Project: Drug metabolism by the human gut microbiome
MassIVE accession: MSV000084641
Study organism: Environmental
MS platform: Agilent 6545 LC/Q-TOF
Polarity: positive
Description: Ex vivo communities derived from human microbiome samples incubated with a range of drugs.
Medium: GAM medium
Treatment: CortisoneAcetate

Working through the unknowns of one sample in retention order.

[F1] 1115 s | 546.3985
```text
291.2299; 17 C19H31O2+
247.2045; 55 C17H27O+
209.1166; 5 C12H17O3+
177.1248; 9
177.1108; 5
165.0896; 19 C10H13O2+
163.1109; 14 C11H15O+
149.0951; 28 C10H13O+
147.0790; 26 C10H11O+
135.0790; 19 C9H11O+
133.0853; 55
121.0641; 100 C8H9O+
119.0480; 4 C8H7O+
107.0838; 5 C8H11+
```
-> Tentatively CCCCCCCCCc1ccc(OCCOCCOCCOCCOCCOCCOCCO)cc1 or a related isomer (C29H52O8, [M+NH4]+).
Possible structures for C29H52O8 [M+NH4]+ (probability): CCCCCCCCCc1ccc(OCCOCCOCCOCCOCCOCCOCCO)cc1 0.21 | CCCCCCC(C)(C)c1ccc(OCCOCCOCCOCCOCCOCCOCCO)cc1 0.17 | something else 0.62

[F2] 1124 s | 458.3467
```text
247.2058; 11 C17H27O+
174.1487; 5 C9H20NO2+
165.0906; 11 C10H13O2+
156.1370; 6 C9H18NO+
149.0946; 4
147.0793; 9 C10H11O+
135.0800; 6 C9H11O+
133.0859; 14
122.0666; 4
121.0641; 100 C8H9O+
119.0852; 5 C9H11+
119.0497; 3
107.0494; 6 C7H7O+
105.0696; 5 C8H9+
```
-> Tentatively CCCCCCCCCc1ccc(OCCOCCOCCOCCOCCO)cc1 (C25H44O6, [M+NH4]+).
Possible structures for C25H44O6 [M+NH4]+ (probability): CCCCCCCCCc1ccc(OCCOCCOCCOCCOCCO)cc1 0.63 | something else 0.37

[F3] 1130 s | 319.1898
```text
317.1297; 3
301.1313; 3
274.0934; 3
256.0907; 12
207.1339; 3
164.1367; 7
155.0712; 7
144.0930; 6
137.0665; 4
136.0654; 5
127.0727; 27
109.1002; 5 C8H13+
109.0645; 100 C7H9O+
109.0377; 7
```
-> C19H27O4+; most likely C19H26O4 as [M+H]+. No structure assigned.

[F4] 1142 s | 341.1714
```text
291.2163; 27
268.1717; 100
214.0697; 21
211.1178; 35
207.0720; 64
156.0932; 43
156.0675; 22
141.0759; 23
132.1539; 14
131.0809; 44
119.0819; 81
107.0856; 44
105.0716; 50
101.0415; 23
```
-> Ion formula C19H26NaO4+; adduct and structure open. Another ion of the same compound would help confirm this. Much of the strong signal is not assigned to this ion.

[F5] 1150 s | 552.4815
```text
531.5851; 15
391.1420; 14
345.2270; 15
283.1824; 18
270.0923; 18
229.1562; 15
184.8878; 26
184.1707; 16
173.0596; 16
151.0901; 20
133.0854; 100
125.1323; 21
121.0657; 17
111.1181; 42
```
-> Tentative composition C30H66NO7+.

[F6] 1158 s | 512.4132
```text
317.2055; 28
256.2617; 47 C16H34NO+
231.0202; 36
229.0471; 22
215.0585; 31
179.1260; 47 C8H19O4+
177.1076; 25
152.0649; 28
143.0843; 27 C11H11+
137.0915; 31
133.0851; 100 C6H13O3+
117.0904; 36 C6H13O2+
111.1149; 41
109.0995; 39 C8H13+
```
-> Tentative composition C26H58NO8+.

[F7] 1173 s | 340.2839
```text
280.2628; 100 C18H34NO+ (C2H4O2 lost)
209.0047; 11
182.1903; 12 C12H24N+ (C8H14O3 lost)
168.1725; 8 C11H22N+ (C9H16O3 lost)
161.1312; 8 C12H17+ (C8H21NO3 lost)
154.1232; 9
142.1586; 43 C9H20N+ (C11H18O3 lost)
137.0974; 8
133.1015; 10 C10H13+
128.1383; 8
112.0203; 41
109.1003; 44 C8H13+
107.0855; 18 C8H11+
105.0713; 12
```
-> C20H38NO3+; most likely C20H37NO3 as [M+H]+. No structure assigned.

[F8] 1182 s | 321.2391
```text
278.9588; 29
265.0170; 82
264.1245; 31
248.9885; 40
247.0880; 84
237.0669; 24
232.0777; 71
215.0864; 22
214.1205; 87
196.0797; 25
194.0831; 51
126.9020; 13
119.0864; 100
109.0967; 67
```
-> Tentative composition C18H34NaO3+. Another ion of the same compound would help confirm this. Much of the strong signal is not assigned to this ion.

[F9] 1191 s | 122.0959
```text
120.0798; 64
107.0740; 6
106.0651; 100 C7H8N+ (CH4 lost)
103.0557; 3
```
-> Tentatively N,N-Dimethylaniline, CN(C)c1ccccc1 or a related isomer (C8H11N, [M+H]+).
Possible structures for C8H11N [M+H]+ (probability): N,N-Dimethylaniline, CN(C)c1ccccc1 0.28 | 2,4,6-Trimethylpyridine, Cc1cc(C)nc(C)c1 0.05 | something else 0.67

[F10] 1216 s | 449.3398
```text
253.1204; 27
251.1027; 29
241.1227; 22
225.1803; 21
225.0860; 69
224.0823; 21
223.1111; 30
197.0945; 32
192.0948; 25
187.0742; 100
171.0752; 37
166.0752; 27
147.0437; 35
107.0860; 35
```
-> Ion formula C31H45O2+; adduct and structure open. A better scan would help confirm this.

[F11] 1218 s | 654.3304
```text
637.3033; 9 C33H51O8P2+ (NH3 lost)
582.2431; 3
581.2422; 100 C29H43O8P2+ (C4H11N lost)
525.1789; 49 C25H35O8P2+ (C8H19N lost)
469.1153; 8 C21H27O8P2+ (C12H27N lost)
393.0852; 28 C15H23O8P2+
337.0231; 20
239.0463; 3
147.1160; 6 C11H15+
```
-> Likely CC(C)(C)c1ccc(OP2(=O)OCC3(CO2)COP(=O)(Oc2ccc(C(C)(C)C)cc2C(C)(C)C)OC3)c(C(C)(C)C)c1 (C33H50O8P2, [M+NH4]+).
Possible structures for C33H50O8P2 [M+NH4]+ (probability): CC(C)(C)c1ccc(OP2(=O)OCC3(CO2)COP(=O)(Oc2ccc(C(C)(C)C)cc2C(C)(C)C)OC3)c(C(C)(C)C)c1 0.72 | something else 0.28

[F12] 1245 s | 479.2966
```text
261.0914; 54
233.0983; 41 C8H18NaO6+
225.0886; 88
211.0708; 60
211.0538; 82
210.0539; 46
209.0904; 50
197.0592; 41 C13H9O2+
141.0703; 45 C11H9+
135.1152; 41 C10H15+
113.0958; 100 C7H13O+
109.0992; 49
107.0840; 48 C8H11+
102.0534; 52
```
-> C25H44NaO7+; most likely C25H44O7 as [M+Na]+. No structure assigned. Another ion of the same compound would help confirm this.

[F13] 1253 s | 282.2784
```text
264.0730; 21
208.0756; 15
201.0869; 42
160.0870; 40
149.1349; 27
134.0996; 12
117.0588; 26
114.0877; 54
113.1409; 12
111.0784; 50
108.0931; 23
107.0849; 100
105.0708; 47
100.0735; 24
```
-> Tentative composition C18H36NO+. Much of the strong signal is not assigned to this ion.

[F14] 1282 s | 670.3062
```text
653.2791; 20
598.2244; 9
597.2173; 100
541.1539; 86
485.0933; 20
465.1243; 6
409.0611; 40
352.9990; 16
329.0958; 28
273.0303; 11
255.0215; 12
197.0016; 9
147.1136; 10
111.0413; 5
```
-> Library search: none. Formula candidates: C36H45N3NaO8+ (score 0.09, explains 98%). Mass differences fit NH3 to 653.2791.

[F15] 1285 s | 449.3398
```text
238.0983; 37 C16H14O2+•
225.0893; 39 C15H13O2+
221.0946; 28 C16H13O+
211.0745; 26 C14H11O2+
199.0738; 20 C13H11O2+
197.0947; 38 C14H13O+
193.0995; 20 C15H13+
187.0741; 100 C12H11O2+
179.0845; 20 C14H11+
171.0798; 47 C12H11O+
161.0586; 19 C10H9O2+
147.0430; 18 C9H7O2+
133.0276; 20 C8H5O2+
105.0329; 25 C7H5O+
```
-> C31H45O2+; most likely C31H44O2 as [M+H]+. No structure assigned. Likely class: Prenol lipids.
Possible structures (probability): Phytonadione epoxide, (E,2S,3R)-, CC(=CCC12OC1(C)C(=O)c1ccccc1C2=O)CCCC(C)CCCC(C)CCCC(C)C as [M+H-H2O]+ 0.09 | CC(C=CCC(C)CCCC(C)CCCC(C)C)=CC=C1C(=O)c2ccccc2C(=O)C1C as [M+H]+ (in silico) 0.06 | C#CC(C)(CCCC(C)CCCC(C)CCCC(C)C)C1=C(C)C(=O)c2ccccc2C1=O as [M+H]+ 0.03 | something else 0.82

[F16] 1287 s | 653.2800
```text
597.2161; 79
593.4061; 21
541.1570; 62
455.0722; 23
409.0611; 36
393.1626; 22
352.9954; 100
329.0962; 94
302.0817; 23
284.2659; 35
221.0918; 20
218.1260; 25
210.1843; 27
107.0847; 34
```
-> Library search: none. Formula: undetermined. Mass differences fit C4H8 to 597.2161. By mass alone: 107.0847 C8H11+.

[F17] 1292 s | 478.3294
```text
460.3179; 100 C31H42NO2+ (H2O lost)
404.2554; 10 C27H34NO2+ (C4H10O lost)
348.1892; 14
334.1745; 10
320.1628; 15 C21H22NO2+ (C10H22O lost)
306.1465; 15 C20H20NO2+ (C11H24O lost)
292.1296; 8 C19H18NO2+ (C12H26O lost)
278.1169; 19 C18H16NO2+
277.1038; 9
264.0996; 40 C17H14NO2+
250.0845; 17 C16H12NO2+
238.0847; 34 C15H12NO2+
237.0760; 27 C15H11NO2+•
236.0696; 33 C15H10NO2+
```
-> C31H44NO3+; most likely C31H43NO3 as [M+H]+. No structure assigned.

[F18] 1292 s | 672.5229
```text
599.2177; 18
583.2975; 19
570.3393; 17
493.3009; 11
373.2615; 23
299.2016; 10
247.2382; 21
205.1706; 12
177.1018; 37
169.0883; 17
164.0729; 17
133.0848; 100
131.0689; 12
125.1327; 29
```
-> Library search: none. Formula: undetermined. By mass alone: 125.1327 C9H17+.

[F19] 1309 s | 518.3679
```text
381.2982; 13 C23H41O4+ (C4H11NO4 lost)
265.2502; 7 C18H33O+
247.2406; 3
159.0642; 100 C7H11O4+
149.1318; 5 C11H17+
137.1309; 2
135.1155; 9 C10H15+
123.1161; 6 C9H15+
121.0998; 10 C9H13+
117.0540; 9 C5H9O3+
111.1163; 5 C8H15+
111.0798; 3
109.1003; 15 C8H13+
107.0848; 4 C8H11+
```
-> Tentatively 2,3-diacetyloxypropyl 10-acetyloxyoctadecanoate, CCCCCCCCC(CCCCCCCCC(=O)OCC(COC(C)=O)OC(C)=O)OC(C)=O or a related isomer (C27H48O8, [M+NH4]+).
Possible structures for C27H48O8 [M+NH4]+ (probability): 2,3-diacetyloxypropyl 12-acetyloxyoctadecanoate, CCCCCCC(CCCCCCCCCCC(=O)OCC(COC(C)=O)OC(C)=O)OC(C)=O 0.23 | CCCCCCCC(CCCCCCCCCC(=O)OCC(COC(C)=O)OC(C)=O)OC(C)=O 0.08 | 2,3-diacetyloxypropyl 10-acetyloxyoctadecanoate, CCCCCCCCC(CCCCCCCCC(=O)OCC(COC(C)=O)OC(C)=O)OC(C)=O 0.08 | 2,3-diacetyloxypropyl 9-acetyloxyoctadecanoate, CCCCCCCCCC(CCCCCCCC(=O)OCC(COC(C)=O)OC(C)=O)OC(C)=O 0.07 | 1,3-diacetyloxypropan-2-yl 12-acetyloxyoctadecanoate, CCCCCCC(CCCCCCCCCCC(=O)OC(COC(C)=O)COC(C)=O)OC(C)=O 0.05 | something else 0.49

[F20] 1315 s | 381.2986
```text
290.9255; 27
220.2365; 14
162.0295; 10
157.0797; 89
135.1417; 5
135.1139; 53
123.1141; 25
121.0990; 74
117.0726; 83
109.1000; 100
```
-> Tentative composition C23H41O4+. Much of the strong signal is not assigned to this ion.

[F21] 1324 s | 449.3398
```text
238.0966; 20 C16H14O2+•
235.1118; 25 C17H15O+
225.0901; 34 C15H13O2+
224.0839; 14
221.0945; 16 C16H13O+
211.1099; 13 C15H15O+
211.0751; 16 C14H11O2+
209.0935; 29 C15H13O+
195.0787; 16 C14H11O+
187.0744; 100 C12H11O2+
171.0791; 35 C12H11O+
159.0777; 13
157.0627; 15
133.0267; 24 C8H5O2+
```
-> C31H45O2+; most likely C31H44O2 as [M+H]+. No structure assigned.
Possible structures (probability): Phytonadione epoxide, (E,2S,3R)-, CC(=CCC12OC1(C)C(=O)c1ccccc1C2=O)CCCC(C)CCCC(C)CCCC(C)C as [M+H-H2O]+ 0.09 | CC(C=CCC(C)CCCC(C)CCCC(C)C)=CC=C1C(=O)c2ccccc2C(=O)C1C as [M+H]+ (in silico) 0.06 | C#CC(C)(CCCC(C)CCCC(C)CCCC(C)C)C1=C(C)C(=O)c2ccccc2C1=O as [M+H]+ 0.03 | something else 0.82

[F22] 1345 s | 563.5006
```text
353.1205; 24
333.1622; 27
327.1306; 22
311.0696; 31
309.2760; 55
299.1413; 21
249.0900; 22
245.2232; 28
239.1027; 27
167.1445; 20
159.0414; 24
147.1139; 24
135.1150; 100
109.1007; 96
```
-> Tentative composition C36H67O4+. Much of the strong signal is not assigned to this ion.

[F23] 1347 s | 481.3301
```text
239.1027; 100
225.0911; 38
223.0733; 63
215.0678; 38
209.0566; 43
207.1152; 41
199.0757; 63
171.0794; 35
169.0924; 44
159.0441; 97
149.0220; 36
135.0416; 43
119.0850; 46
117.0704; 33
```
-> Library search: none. Formula: undetermined. By mass alone: 119.0850 C9H11+.

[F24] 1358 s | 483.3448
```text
227.1017; 6
225.0788; 7
223.1409; 7
223.0767; 7
212.0740; 8
211.0728; 10 C14H11O2+
201.0540; 100 C12H9O3+
199.0402; 6
198.0655; 7
195.0783; 6 C14H11O+
187.0721; 12
174.0611; 10
173.0585; 24 C11H9O2+
105.0322; 14 C7H5O+
```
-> Tentative composition C31H47O4+. A better scan would help confirm this.

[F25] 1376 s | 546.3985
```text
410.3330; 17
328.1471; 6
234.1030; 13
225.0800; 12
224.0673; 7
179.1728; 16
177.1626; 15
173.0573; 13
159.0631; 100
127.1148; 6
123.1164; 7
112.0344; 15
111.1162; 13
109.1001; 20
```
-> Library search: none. Formula: undetermined. By mass alone: 123.1164 C9H15+, 111.1162 C8H15+, 109.1001 C8H13+.

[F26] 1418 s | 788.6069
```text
458.3086; 3
386.8059; 3
327.1984; 3
221.1394; 5
177.1107; 34 C8H17O4+
175.0949; 4 C8H15O4+
161.1157; 4 C8H17O3+
137.1332; 4
133.0853; 100 C6H13O3+
131.0690; 19 C6H11O3+
127.1478; 5 C9H19+
117.0913; 11 C6H13O2+
113.1310; 4 C8H17+
111.1155; 22 C8H15+
```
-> Tentatively CCCCCCCCCCCCCCCCOCCOCCOCCOCCOCCOCCOCCOCCOCCOCCOCCOCCO or a related isomer (C40H82O13, [M+NH4]+). Likely class: Organooxygen compounds.
Possible structures for C40H82O13 [M+NH4]+ (probability): CCCCCCCCCCCCCCCCOCCOCCOCCOCCOCCOCCOCCOCCOCCOCCOCCOCCO 0.55 | CCCCCCCCC(CCCCCC)COCCOCCOCCOCCOCCOCCOCCOCCOCCOCCOCCOCCO 0.04 | something else 0.41

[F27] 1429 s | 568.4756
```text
532.3134; 6
343.1342; 8
277.1032; 7
223.0724; 12
178.1126; 8
177.1095; 18
169.0956; 11
161.0579; 11 C10H9O2+
141.1612; 7
139.0744; 7 C8H11O2+
135.1002; 8 C6H15O3+
133.0841; 100
121.0258; 6
103.0739; 7 C5H11O2+
```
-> Tentative composition C30H66NO8+.
Possible structures for C30H62O8 [M+NH4]+ (probability): CCCCCCCCCCCCCCCCOCCOCCOCCOCCOCCOCCOCCO 0.38 | something else 0.62

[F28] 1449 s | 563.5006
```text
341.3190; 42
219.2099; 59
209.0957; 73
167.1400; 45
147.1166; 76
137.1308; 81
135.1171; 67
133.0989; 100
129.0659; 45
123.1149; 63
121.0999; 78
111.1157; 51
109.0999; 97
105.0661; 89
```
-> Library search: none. Formula candidates: C34H68NaO4+ (score 0.09, explains 88%). By mass alone: 147.1166 C11H15+, 135.1171 C10H15+, 121.0999 C9H13+, 111.1157 C8H15+.

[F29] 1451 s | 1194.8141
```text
1194.8043; 29 precursor
899.6038; 20 C56H83O9+
897.4681; 29 C53H69O12+
841.4122; 41 C49H61O12+
787.4626; 14 C44H67O12+
785.3494; 100 C45H53O12+
731.4125; 68 C44H59O9+
730.2944; 10
729.2933; 98
675.3511; 60 C40H51O9+
619.2814; 24
564.2238; 10
563.2288; 33
219.1754; 14
```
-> Likely Antioxidant 1010, CC(C)(C)c1cc(CCC(=O)OCC(COC(=O)CCc2cc(C(C)(C)C)c(O)c(C(C)(C)C)c2)(COC(=O)CCc2cc(C(C)(C)C)c(O)c(C(C)(C)C)c2)COC(=O)CCc2cc(C(C)(C)C)c(O)c(C(C)(C)C)c2)cc(C(C)(C)C)c1O (C73H108O12, [M+NH4]+).
